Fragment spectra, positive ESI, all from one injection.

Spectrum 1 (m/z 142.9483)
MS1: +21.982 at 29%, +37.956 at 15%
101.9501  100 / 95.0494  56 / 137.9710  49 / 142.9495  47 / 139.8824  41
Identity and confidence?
Reads as inorganic or metal-containing ion. A better scan would help confirm this. Confidence 0.78. RT 790 s. CE 30.

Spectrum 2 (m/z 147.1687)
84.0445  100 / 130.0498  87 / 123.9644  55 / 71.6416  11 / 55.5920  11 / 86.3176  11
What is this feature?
Ion formula C7H20N3+; adduct and structure open. The selected precursor is its M+1 isotope peak. The spectrum may be mixed. RT 790 s. CE 30.

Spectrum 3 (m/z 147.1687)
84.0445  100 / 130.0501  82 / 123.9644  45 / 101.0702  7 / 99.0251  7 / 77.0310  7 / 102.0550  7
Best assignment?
Ion formula C7H20N3+; adduct and structure open. The selected precursor is its M+1 isotope peak. The spectrum may be mixed. RT 782 s. CE 30.

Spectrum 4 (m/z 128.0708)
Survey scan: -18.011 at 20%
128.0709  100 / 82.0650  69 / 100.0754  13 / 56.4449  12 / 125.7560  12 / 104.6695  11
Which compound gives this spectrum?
Losses from the precursor: CO to 100.0754, CH2O2 to 82.0650. Ion formula C6H10NO2+; adduct and structure open. A better scan would help confirm this. Confidence 0.96. RT 789 s. CE 30.
Chance of each structure for C6H9NO2 [M+H]+: 2,3,4,5-tetrahydropyridine-2-carboxylic acid, O=C(O)C1CCCC=N1 0.10; 5-methylidenepyrrolidine-2-carboxylic acid, C=C1CCC(C(=O)O)N1 0.04; none of these 0.86

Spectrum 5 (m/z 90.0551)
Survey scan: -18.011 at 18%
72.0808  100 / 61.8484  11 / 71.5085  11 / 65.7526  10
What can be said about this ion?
Ion formula C3H8NO2+; adduct and structure open. A better scan would help confirm this. Some main peaks are unassigned, so the spectrum may be mixed. RT 786 s. CE 30.

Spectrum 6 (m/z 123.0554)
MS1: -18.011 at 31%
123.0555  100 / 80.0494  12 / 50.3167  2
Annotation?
Losses from the precursor: HNCO to 80.0494. Tentatively Nicotinamide, NC(=O)c1cccnc1 (C6H6N2O, [M+H]+). A better scan would help confirm this. Confidence 0.56. RT 787 s. CE 30.
Chance of each structure for C6H6N2O [M+H]+: Nicotinamide, NC(=O)c1cccnc1 0.56; Isonicotinamide, NC(=O)c1ccncc1 0.15; none of these 0.29

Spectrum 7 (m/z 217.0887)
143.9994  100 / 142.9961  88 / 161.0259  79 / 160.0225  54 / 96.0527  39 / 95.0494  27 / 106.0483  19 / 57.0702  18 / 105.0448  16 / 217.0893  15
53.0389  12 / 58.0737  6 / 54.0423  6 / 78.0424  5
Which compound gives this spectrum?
Likely magnesium adduct ion: MgC4H16N3O4Na+. Confidence 0.55. RT 787 s. CE 30.

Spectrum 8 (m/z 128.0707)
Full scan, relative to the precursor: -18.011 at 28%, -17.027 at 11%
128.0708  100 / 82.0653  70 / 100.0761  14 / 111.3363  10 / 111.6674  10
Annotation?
Losses from the precursor: CO to 100.0761, CH2O2 to 82.0653. Ion C6H10NO2+, likely [M+H]+ of C6H9NO2; structure open. A better scan would help confirm this. Confidence 0.73. RT 781 s. CE 30.

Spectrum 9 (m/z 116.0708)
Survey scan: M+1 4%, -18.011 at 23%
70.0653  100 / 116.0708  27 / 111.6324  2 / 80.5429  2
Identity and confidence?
Losses from the precursor: CH2O2 to 70.0653. Ion C5H10NO2+, likely [M+H]+ of C5H9NO2; structure open. Likely class: Carboxylic acids and derivatives. A better scan would help confirm this. Confidence 0.73. RT 776 s. CE 30.
Chance of each structure for C5H9NO2 [M+H]+: Proline, O=C(O)C1CCCN1 0.32; none of these 0.68

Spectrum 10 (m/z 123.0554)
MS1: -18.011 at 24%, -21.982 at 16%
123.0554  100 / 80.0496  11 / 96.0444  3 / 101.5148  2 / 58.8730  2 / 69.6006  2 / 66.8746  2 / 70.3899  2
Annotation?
Losses from the precursor: HCN to 96.0444, HNCO to 80.0496. Main product ions: 96.0444 C5H6NO+, 80.0496 C5H6N+. C6H6N2O, seen as [M+H]+; assigned to Nicotinamide, NC(=O)c1cccnc1. Likely class: Pyridines and derivatives. Confidence 0.93. RT 783 s. CE 30.
Chance of each structure for C6H6N2O [M+H]+: Nicotinamide, NC(=O)c1cccnc1 0.93; Isonicotinamide, NC(=O)c1ccncc1 0.04; none of these 0.03

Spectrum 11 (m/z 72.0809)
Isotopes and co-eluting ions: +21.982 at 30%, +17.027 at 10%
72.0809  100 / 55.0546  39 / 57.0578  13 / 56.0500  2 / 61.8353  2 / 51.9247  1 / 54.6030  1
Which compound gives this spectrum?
Losses from the precursor: NH3 to 55.0546. Ion formula probably C4H10N+. May be an in-source fragment. Confidence 0.87. RT 789 s. CE 30.

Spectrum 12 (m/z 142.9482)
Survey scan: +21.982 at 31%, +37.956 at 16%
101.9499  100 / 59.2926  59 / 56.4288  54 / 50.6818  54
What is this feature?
Reads as inorganic or metal-containing ion. A better scan would help confirm this. Confidence 0.78. RT 779 s. CE 30.

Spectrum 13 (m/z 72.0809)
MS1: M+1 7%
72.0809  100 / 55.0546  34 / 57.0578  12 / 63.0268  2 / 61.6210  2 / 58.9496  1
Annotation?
Losses from the precursor: NH3 to 55.0546. Ion formula C4H10N+; adduct and structure open. May be an in-source fragment. Confidence 1.00. RT 782 s. CE 30.

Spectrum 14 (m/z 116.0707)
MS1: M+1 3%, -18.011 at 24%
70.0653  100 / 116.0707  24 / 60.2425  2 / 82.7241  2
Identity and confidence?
Losses from the precursor: CH2O2 to 70.0653. Ion C5H10NO2+, likely [M+H]+ of C5H9NO2; structure open. Likely class: Carboxylic acids and derivatives. A better scan would help confirm this. Confidence 0.73. RT 794 s. CE 30.
Chance of each structure for C5H9NO2 [M+H]+: Proline, O=C(O)C1CCCN1 0.32; Allylglycine, C=CCC(N)C(=O)O 0.05; none of these 0.63

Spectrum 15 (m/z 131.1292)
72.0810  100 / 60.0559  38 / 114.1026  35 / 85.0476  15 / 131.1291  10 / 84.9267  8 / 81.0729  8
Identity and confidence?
Losses from the precursor: NH3 to 114.1026. Fragment formulas: 114.1026 C5H12N3+, 72.0810 C4H10N+. Tentatively Agmatine, N=C(N)NCCCCN (C5H14N4, [M+H]+). Likely class: Organonitrogen compounds. Confidence 0.68. RT 785 s. CE 30.
Chance of each structure for C5H14N4 [M+H]+: Agmatine, N=C(N)NCCCCN 0.68; none of these 0.32

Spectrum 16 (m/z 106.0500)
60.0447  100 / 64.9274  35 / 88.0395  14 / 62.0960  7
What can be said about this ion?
Losses from the precursor: H2O to 88.0395, CH2O2 to 60.0447. Fragments: 88.0395 C3H6NO2+, 60.0447 C2H6NO+. Tentatively SERINE, NC(CO)C(=O)O (C3H7NO3, [M+H]+). Confidence 0.62. RT 781 s. CE 30.
Chance of each structure for C3H7NO3 [M+H]+: SERINE, NC(CO)C(=O)O 0.62; none of these 0.38

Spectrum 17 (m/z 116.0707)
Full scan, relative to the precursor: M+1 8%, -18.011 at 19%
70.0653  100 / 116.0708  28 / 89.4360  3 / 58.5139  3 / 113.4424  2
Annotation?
Losses from the precursor: CH2O2 to 70.0653. Ion C5H10NO2+, likely [M+H]+ of C5H9NO2; structure open. Likely class: Carboxylic acids and derivatives. A better scan would help confirm this. Confidence 0.73. RT 783 s. CE 30.
Chance of each structure for C5H9NO2 [M+H]+: Proline, O=C(O)C1CCCN1 0.32; none of these 0.68

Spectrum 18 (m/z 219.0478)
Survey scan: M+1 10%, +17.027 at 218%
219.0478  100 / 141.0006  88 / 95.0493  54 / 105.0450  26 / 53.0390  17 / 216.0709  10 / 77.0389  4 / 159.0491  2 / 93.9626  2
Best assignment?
Losses from the precursor: C6H6 to 141.0006. Fragment formulas: 141.0006 C6H5O2S+, 95.0493 C6H7O+, 77.0389 C6H5+, 53.0390 C4H5+. Likely Diphenylsulfone, O=S(=O)(c1ccccc1)c1ccccc1 (C12H10O2S, [M+H]+). Likely class: Benzene and substituted derivatives. Confidence 0.90. RT 790 s. CE 30.
Chance of each structure for C12H10O2S [M+H]+: Diphenylsulfone, O=S(=O)(c1ccccc1)c1ccccc1 0.90; none of these 0.10

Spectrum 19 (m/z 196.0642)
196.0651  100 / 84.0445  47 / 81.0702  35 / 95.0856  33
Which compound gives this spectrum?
Likely MES, O=S(=O)(O)CCN1CCOCC1 (C6H13NO4S, [M+H]+). A better scan would help confirm this. Confidence 0.88. The spectrum may be mixed. RT 776 s. CE 30.
Chance of each structure for C6H13NO4S [M+H]+: MES, O=S(=O)(O)CCN1CCOCC1 0.88; none of these 0.12

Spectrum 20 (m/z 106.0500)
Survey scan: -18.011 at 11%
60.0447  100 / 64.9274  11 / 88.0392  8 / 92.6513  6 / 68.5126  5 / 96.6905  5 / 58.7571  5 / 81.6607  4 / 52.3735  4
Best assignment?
Losses from the precursor: CH2O2 to 60.0447. Peaks explained: 88.0392 C3H6NO2+, 60.0447 C2H6NO+. Tentatively SERINE, NC(CO)C(=O)O (C3H7NO3, [M+H]+). Confidence 0.62. RT 789 s. CE 30.
Chance of each structure for C3H7NO3 [M+H]+: SERINE, NC(CO)C(=O)O 0.62; none of these 0.38

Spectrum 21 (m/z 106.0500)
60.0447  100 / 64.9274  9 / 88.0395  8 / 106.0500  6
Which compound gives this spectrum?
Losses from the precursor: CH2O2 to 60.0447. Assigned ions: 88.0395 C3H6NO2+, 60.0447 C2H6NO+. Tentatively SERINE, NC(CO)C(=O)O (C3H7NO3, [M+H]+). Likely class: Carboxylic acids and derivatives. Confidence 0.62. RT 792 s. CE 30.
Chance of each structure for C3H7NO3 [M+H]+: SERINE, NC(CO)C(=O)O 0.62; none of these 0.38

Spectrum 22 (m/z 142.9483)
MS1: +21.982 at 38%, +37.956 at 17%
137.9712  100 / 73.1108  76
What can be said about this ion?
Reads as inorganic or metal-containing ion. A better scan would help confirm this. Confidence 0.78. RT 786 s. CE 30.

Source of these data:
Organism or sample type: Arabidopsis thaliana
Acquired on: Thermo Q Exactive HF hybrid Orbitrap
Method: HILIC amide, positive mode
Material: plant tissue
Title: Arabidopsis Nit1 knockout metabolomics
